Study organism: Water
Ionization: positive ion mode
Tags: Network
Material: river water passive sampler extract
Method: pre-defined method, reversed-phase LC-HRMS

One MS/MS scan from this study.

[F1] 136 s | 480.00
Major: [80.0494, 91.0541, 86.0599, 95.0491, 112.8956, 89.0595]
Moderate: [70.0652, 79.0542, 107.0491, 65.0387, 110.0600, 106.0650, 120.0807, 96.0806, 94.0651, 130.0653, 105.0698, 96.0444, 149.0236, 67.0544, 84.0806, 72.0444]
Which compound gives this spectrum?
Fragments with one fitting formula: 130.0653 C9H8N+, 120.0807 C8H10N+, 110.0600 C6H8NO+, 107.0491 C7H7O+, 106.0650 C7H8N+, 105.0698 C8H9+, 96.0806 C6H10N+, 96.0444 C5H6NO+, 95.0491 C6H7O+, 94.0651 C6H8N+, 91.0541 C7H7+, 89.0595 C4H9O2+, 86.0599 C4H8NO+, 84.0806 C5H10N+, 80.0494 C5H6N+, 79.0542 C6H7+, 72.0444 C3H6NO+, 70.0652 C4H8N+, 67.0544 C5H7+, 65.0387 C5H5+. Often a marker: 130.0653 (indole methylene), 120.0807 (phenylalanine immonium), 91.0541 (benzyl or tropylium); isomers are possible. No formula scored well. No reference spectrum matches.
